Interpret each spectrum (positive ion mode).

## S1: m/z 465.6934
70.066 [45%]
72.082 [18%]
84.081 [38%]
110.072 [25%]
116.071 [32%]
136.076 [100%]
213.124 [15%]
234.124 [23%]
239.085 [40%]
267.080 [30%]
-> Fragments with one fitting formula: 116.071 C5H10NO2+, 84.081 C5H10N+, 72.082 C4H10N+, 70.066 C4H8N+. Often a marker: 84.081 (lysine or pipecolate immonium), 70.066 (proline immonium); isomers are possible. tR 470 s.

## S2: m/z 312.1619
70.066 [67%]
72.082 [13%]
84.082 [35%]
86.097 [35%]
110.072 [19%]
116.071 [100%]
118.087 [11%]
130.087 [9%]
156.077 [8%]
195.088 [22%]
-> Fragments with one fitting formula: 118.087 C5H12NO2+, 116.071 C5H10NO2+, 86.097 C5H12N+, 84.082 C5H10N+, 72.082 C4H10N+, 70.066 C4H8N+. Often a marker: 86.097 (leucine or isoleucine immonium), 84.082 (lysine or pipecolate immonium), 70.066 (proline immonium); isomers are possible. tR 463 s.

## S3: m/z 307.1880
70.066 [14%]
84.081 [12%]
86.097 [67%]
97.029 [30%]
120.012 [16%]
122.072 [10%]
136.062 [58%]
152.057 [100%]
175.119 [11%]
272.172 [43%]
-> Fragments with one fitting formula: 86.097 C5H12N+, 84.081 C5H10N+, 70.066 C4H8N+. Often a marker: 86.097 (leucine or isoleucine immonium); isomers are possible. tR 453 s.

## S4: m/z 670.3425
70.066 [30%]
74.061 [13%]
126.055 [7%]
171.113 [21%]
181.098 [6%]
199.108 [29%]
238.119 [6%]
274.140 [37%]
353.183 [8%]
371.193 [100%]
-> Fragments with one fitting formula: 74.061 C3H8NO+, 70.066 C4H8N+. Often a marker: 70.066 (proline immonium); isomers are possible. tR 466 s.

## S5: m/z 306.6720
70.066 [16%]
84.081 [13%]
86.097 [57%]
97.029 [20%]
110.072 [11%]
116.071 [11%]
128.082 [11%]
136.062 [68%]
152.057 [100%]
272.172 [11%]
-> Fragments with one fitting formula: 86.097 C5H12N+, 84.081 C5H10N+, 70.066 C4H8N+. Often a marker: 86.097 (leucine or isoleucine immonium), 70.066 (proline immonium); isomers are possible. tR 456 s.

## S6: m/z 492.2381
70.066 [66%] C4H8N+
84.045 [34%] C4H6NO+
84.081 [39%] C5H10N+
103.087 [33%] C4H11N2O+
110.072 [29%] C5H8N3+
116.071 [35%] C5H10NO2+
120.081 [100%] C8H10N+
126.055 [47%] C6H8NO2+
178.086 [30%] C10H12NO2+
182.093 [34%] C8H12N3O2+
-> Best ion formula, uncertain: C21H38N3O8S+. This spectrum alone may not be enough to confirm it. Estimated probability 0.52. tR 475 s.

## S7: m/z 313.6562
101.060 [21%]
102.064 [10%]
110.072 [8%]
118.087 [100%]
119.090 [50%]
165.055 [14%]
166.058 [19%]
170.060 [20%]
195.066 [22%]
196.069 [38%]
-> Not annotated. tR 467 s.

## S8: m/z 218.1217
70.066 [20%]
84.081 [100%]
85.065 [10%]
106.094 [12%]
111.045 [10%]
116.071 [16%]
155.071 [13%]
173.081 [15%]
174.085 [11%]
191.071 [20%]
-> Fragments with one fitting formula: 116.071 C5H10NO2+, 85.065 C5H9O+, 84.081 C5H10N+, 70.066 C4H8N+. Often a marker: 84.081 (lysine or pipecolate immonium), 70.066 (proline immonium); isomers are possible. Formula candidates: C10H20NO2S+ (score 0.31, explains 50%). tR 455 s.

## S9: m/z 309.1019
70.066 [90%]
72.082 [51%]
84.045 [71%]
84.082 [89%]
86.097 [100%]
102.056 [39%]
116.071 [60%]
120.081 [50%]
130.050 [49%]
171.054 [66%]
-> Fragments with one fitting formula: 130.050 C5H8NO3+, 120.081 C8H10N+, 116.071 C5H10NO2+, 102.056 C4H8NO2+, 86.097 C5H12N+, 84.082 C5H10N+, 84.045 C4H6NO+, 72.082 C4H10N+, 70.066 C4H8N+. Often a marker: 120.081 (phenylalanine immonium), 86.097 (leucine or isoleucine immonium), 84.082 (lysine or pipecolate immonium); isomers are possible. Formula candidates: C13H17N4O3S+ (score 0.32, explains 87%). tR 464 s.

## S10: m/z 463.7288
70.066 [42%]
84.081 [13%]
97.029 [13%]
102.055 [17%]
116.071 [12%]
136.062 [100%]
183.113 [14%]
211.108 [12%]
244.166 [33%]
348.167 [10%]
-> Fragments with one fitting formula: 116.071 C5H10NO2+, 102.055 C4H8NO2+, 84.081 C5H10N+, 70.066 C4H8N+. Often a marker: 70.066 (proline immonium); isomers are possible. tR 453 s.

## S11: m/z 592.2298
70.066 [100%] C4H8N+
171.113 [50%] C8H15N2O2+
185.092 [13%] C8H13N2O3+
199.108 [24%] C9H15N2O3+
213.087 [61%] C9H13N2O4+
217.082 [19%] C8H13N2O5+
245.077 [22%] C9H13N2O6+
261.091 [20%]
314.135 [33%]
342.130 [26%] C14H20N3O7+
-> Best ion formula, uncertain: C23H38N5O11S+. Estimated probability 0.59. tR 472 s.
Candidates for C23H37N5O11S [M+H]+, with the chance of each: CSCCC(NC(=O)C(CCC(=O)O)NC(=O)C(CC(=O)O)NC(=O)C1CCCN1C(=O)C(N)C(C)O)C(=O)O (in silico), p=10%; CSCCC(NC(=O)C(CCC(=O)O)NC(=O)C(CCC(=O)O)NC(=O)C(N)CO)C(=O)N1CCCC1C(=O)O, p=6%; none of these, p=84%

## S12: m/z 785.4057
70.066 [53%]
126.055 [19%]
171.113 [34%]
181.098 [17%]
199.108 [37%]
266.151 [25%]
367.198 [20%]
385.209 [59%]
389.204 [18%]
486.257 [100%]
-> Fragments with one fitting formula: 70.066 C4H8N+. Often a marker: 70.066 (proline immonium); isomers are possible. tR 473 s.

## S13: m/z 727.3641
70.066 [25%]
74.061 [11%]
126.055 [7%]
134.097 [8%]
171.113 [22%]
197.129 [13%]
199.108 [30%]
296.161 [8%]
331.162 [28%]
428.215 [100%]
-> Fragments with one fitting formula: 134.097 C9H12N+, 74.061 C3H8NO+, 70.066 C4H8N+. Often a marker: 70.066 (proline immonium); isomers are possible. tR 463 s.

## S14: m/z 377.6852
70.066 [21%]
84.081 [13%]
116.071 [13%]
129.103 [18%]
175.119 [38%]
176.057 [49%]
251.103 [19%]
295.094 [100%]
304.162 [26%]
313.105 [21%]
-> Fragments with one fitting formula: 116.071 C5H10NO2+, 84.081 C5H10N+, 70.066 C4H8N+. Often a marker: 70.066 (proline immonium); isomers are possible. tR 469 s.

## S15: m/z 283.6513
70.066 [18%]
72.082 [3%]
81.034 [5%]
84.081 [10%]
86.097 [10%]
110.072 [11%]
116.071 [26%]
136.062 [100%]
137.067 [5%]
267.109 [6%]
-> Fragments with one fitting formula: 70.066 C4H8N+. Often a marker: 70.066 (proline immonium); isomers are possible. tR 461 s.

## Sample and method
Source: Mus musculus
MS platform: Q-Exactive
Study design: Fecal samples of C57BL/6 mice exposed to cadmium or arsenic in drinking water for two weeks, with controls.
Method: nanoLC Q-Exactive positive DDA
Medium: drinking water
Material: feces
Strain: C57BL/6
Time: 2 weeks exposure
Data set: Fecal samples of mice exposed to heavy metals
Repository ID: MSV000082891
